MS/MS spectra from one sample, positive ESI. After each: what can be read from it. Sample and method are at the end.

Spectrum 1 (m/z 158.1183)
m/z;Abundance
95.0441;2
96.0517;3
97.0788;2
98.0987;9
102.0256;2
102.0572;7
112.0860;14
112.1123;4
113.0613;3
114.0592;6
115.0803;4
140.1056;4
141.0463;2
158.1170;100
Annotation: Composition C8H16NO2+; not identified further. A better scan would help confirm this. Retention time: 22 s.

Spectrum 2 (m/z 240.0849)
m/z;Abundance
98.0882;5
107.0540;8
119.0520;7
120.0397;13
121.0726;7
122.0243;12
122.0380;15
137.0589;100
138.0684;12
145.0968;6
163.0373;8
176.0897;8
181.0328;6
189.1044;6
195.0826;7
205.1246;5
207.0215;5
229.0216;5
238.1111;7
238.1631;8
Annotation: Formula candidates: C11H14NO5+ 0.29. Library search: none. Retention time: 67 s.

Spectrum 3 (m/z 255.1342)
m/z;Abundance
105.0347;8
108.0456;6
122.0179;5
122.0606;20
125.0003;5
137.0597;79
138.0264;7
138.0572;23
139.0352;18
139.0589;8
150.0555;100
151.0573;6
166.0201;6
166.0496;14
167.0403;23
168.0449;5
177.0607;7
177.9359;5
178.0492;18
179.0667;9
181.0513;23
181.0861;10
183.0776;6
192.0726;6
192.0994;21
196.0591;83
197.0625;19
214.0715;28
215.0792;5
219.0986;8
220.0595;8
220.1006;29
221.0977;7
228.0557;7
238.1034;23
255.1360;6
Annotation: Ion formula probably C12H19N2O4+. A better scan would help confirm this. Retention time: 98 s.
Assigned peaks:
- 255.1360 C12H19N2O4+ precursor
- 196.0591 C9H10NO4+ (loss of C3H9N)
- 183.0776 C8H11N2O3+ (loss of C4H8O)
- 181.0861 C10H13O3+ (loss of C2H6N2O)
- 178.0492 C9H8NO3+ (loss of C3H11NO)
- 166.0496 C8H8NO3+ (loss of C4H11NO)
- 150.0555 C8H8NO2+ (loss of C4H11NO2)
- 137.0597 C8H9O2+ (loss of C4H10N2O2)
- 122.0606 C7H8NO+ (loss of C5H11NO3)
- 105.0347 C7H5O+ (loss of C5H14N2O3)

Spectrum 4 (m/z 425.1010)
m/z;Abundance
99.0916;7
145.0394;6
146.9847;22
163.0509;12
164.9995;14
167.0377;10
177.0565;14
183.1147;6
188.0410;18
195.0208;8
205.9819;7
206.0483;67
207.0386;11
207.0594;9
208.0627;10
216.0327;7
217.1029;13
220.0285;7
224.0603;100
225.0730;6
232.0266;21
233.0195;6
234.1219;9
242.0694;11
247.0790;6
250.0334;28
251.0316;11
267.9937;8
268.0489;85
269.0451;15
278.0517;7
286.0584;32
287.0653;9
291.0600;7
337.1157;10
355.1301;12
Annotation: Small ions: 99.0916 C5H11N2+. Formula candidates: C18H21N2O8S+ 0.15. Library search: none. Retention time: 136 s.

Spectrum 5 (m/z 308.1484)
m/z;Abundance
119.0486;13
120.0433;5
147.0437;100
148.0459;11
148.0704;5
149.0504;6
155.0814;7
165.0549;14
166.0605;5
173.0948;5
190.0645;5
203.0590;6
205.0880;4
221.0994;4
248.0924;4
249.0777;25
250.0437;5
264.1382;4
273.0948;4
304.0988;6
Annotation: Ion formula probably C16H22NO5+. Retention time: 149 s.
Assigned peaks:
- 248.0924 C13H14NO4+ (loss of C3H8O)
- 190.0645 C14H8N+ (loss of C2H14O5)
- 173.0948 C12H13O+ (loss of C4H9NO4)
- 165.0549 C9H9O3+ (loss of C7H13NO2)
- 147.0437 C9H7O2+ (loss of C7H15NO3)
- 120.0433 C7H6NO+ (loss of C9H16O4)
- 119.0486 C8H7O+ (loss of C8H15NO4)

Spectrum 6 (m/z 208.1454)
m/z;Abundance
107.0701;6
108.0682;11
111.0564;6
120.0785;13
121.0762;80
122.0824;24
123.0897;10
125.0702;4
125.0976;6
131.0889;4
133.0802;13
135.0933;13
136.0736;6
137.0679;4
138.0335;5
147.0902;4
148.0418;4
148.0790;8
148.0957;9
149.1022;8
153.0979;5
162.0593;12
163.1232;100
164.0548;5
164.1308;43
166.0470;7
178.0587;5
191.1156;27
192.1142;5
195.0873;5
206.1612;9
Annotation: Ion formula probably C11H18N3O+. Retention time: 172 s.
Ranked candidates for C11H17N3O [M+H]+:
- 0.16 3-ethyl-4-[(3-methylimidazol-4-yl)methyl]pyrrolidin-2-one, CCC1C(=O)NCC1Cc1cncn1C
- 0.84 other
Assigned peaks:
- 192.1142 C10H14N3O+ (loss of CH4)
- 163.1232 C10H15N2+ (loss of CH3NO)
- 147.0902 C9H11N2+ (loss of C2H7NO)
- 125.0702 C6H9N2O+ (loss of C5H9N)
- 121.0762 C7H9N2+ (loss of C4H9NO)
- 111.0564 C5H7N2O+ (loss of C6H11N)

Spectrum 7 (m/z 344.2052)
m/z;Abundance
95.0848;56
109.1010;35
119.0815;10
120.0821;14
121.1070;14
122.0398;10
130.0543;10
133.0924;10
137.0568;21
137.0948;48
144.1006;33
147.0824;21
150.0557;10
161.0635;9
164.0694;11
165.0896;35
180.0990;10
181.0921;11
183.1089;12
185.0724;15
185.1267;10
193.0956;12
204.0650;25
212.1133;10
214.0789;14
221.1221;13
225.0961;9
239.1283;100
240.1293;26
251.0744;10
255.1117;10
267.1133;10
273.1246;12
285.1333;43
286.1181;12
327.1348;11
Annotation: Mass differences fit C3H9N to 285.1333. Small ions: 109.1010 C8H13+. No formula scored well. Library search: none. Retention time: 186 s.

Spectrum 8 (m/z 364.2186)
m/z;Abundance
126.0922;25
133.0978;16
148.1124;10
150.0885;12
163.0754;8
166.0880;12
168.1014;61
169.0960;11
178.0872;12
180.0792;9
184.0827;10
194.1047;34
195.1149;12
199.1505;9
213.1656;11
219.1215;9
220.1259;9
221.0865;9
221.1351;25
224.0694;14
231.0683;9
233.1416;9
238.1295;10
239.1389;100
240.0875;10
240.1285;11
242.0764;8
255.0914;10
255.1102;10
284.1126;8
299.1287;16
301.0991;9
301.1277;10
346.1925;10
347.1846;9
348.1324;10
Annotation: Small ions: 148.1124 C10H14N+, 126.0922 C7H12NO+. No formula scored well. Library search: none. Retention time: 196 s.

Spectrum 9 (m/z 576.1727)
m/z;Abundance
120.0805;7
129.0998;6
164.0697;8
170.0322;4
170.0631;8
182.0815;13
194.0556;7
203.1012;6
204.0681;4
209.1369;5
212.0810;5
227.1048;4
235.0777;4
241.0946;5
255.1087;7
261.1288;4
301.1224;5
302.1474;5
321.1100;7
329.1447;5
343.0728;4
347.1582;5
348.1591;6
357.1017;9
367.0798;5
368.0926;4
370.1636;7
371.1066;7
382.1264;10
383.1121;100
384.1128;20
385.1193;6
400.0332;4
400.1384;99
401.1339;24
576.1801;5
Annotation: Mass differences fit C6H8O6 to 400.1384. Small ions: 120.0805 C8H10N+. No formula scored well. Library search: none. Retention time: 198 s.

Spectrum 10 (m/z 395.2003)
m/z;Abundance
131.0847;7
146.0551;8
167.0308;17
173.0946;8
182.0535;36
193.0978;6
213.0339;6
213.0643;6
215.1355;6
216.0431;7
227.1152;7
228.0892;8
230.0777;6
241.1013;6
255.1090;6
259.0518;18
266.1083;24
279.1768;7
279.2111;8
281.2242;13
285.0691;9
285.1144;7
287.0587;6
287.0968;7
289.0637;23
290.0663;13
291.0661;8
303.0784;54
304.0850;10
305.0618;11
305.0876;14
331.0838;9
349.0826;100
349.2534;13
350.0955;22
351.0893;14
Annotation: Ion formula probably C19H32NaO7+. Another ion of the same compound would help confirm this. Some main peaks are unassigned, so the spectrum may be mixed. Retention time: 203 s.

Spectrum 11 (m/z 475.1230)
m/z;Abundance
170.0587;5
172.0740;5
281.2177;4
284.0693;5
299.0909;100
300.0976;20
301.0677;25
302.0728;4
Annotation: C23H23O11+; most likely C23H22O11 as [M+H]+. No structure assigned. Retention time: 222 s.
Ranked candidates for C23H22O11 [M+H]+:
- 0.16 COc1ccc(-c2cc(=O)c3c(O)c(C)c(OC4OC(C(=O)O)C(O)C(O)C4O)cc3o2)cc1
- 0.84 other
Assigned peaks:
- 301.0677 C16H13O6+ (loss of C7H10O5)
- 299.0909 C17H15O5+ (loss of C6H8O6)

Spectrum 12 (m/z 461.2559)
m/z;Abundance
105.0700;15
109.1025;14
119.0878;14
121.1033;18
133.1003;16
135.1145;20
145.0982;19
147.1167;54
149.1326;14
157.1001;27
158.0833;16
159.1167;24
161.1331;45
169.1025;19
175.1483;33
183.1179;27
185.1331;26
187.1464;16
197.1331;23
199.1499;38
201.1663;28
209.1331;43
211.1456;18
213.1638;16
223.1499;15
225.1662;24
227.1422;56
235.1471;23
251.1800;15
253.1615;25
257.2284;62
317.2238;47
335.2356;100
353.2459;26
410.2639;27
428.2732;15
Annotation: Small ions: 161.1331 C12H17+, 159.1167 C12H15+, 149.1326 C11H17+, 147.1167 C11H15+, 105.0700 C8H9+. No formula scored well. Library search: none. Retention time: 269 s.

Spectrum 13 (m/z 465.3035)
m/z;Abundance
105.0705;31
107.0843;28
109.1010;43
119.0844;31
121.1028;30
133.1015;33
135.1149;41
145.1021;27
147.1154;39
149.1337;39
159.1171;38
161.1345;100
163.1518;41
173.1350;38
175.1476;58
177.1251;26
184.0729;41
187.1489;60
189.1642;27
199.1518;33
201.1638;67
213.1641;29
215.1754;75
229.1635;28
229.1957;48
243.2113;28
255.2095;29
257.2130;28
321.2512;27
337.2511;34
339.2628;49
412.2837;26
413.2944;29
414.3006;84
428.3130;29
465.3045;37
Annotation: Small ions: 159.1171 C12H15+, 145.1021 C11H13+, 133.1015 C10H13+, 109.1010 C8H13+, 105.0705 C8H9+. No formula scored well. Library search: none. Retention time: 330 s.

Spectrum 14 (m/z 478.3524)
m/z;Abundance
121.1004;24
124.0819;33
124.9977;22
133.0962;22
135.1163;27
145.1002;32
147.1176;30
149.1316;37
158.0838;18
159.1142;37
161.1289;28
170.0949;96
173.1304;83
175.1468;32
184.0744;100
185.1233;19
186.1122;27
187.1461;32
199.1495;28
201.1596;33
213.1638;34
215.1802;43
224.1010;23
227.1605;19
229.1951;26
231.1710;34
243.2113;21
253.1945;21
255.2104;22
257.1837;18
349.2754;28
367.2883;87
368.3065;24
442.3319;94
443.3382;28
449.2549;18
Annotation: Mass differences fit 2 H2O to 442.3319. Small ions: 147.1176 C11H15+, 135.1163 C10H15+, 133.0962 C5H13N2O2+. No formula scored well. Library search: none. Retention time: 333 s.

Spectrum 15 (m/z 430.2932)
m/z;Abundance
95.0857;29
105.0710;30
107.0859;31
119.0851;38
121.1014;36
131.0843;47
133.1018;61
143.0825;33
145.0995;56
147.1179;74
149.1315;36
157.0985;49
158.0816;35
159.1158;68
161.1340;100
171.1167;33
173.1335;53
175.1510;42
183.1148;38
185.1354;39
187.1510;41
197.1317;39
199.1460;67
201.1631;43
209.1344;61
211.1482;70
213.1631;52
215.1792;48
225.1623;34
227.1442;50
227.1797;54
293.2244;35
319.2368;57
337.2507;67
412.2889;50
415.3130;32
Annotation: Composition C26H40NO4+; not identified further. Likely class: Steroids and steroid derivatives. Retention time: 352 s.
Assigned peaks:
- 337.2507 C24H33O+ (loss of C2H7NO3)
- 293.2244 C22H29+ (loss of C4H11NO4)
- 227.1797 C17H23+
- 227.1442 C16H19O+
- 225.1623 C17H21+
- 215.1792 C16H23+
- 213.1631 C16H21+
- 211.1482 C16H19+
- 201.1631 C15H21+
- 197.1317 C15H17+
- 173.1335 C13H17+
- 171.1167 C13H15+
- 159.1158 C12H15+
- 158.0816 C7H12NO3+
- 149.1315 C11H17+
- 147.1179 C11H15+
- 133.1018 C10H13+
- 131.0843 C10H11+
- 121.1014 C9H13+
- 119.0851 C9H11+
- 107.0859 C8H11+
- 105.0710 C8H9+
- 95.0857 C7H11+

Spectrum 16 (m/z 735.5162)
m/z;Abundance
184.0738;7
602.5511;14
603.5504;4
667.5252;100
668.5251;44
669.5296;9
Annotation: Formula candidates: C39H76O10P+ 0.33. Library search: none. Retention time: 617 s.

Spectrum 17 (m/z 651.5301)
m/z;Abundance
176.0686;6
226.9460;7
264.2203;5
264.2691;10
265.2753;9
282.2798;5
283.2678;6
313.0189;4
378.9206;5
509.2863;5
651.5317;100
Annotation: Ion formula probably C38H71N2O6+. A better scan would help confirm this. Retention time: 624 s.
Assigned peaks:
- 651.5317 C38H71N2O6+ precursor
- 282.2798 C18H36NO+
- 264.2691 C18H34N+

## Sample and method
Source given for the study: animalia
Acquired on: maXis
Preparation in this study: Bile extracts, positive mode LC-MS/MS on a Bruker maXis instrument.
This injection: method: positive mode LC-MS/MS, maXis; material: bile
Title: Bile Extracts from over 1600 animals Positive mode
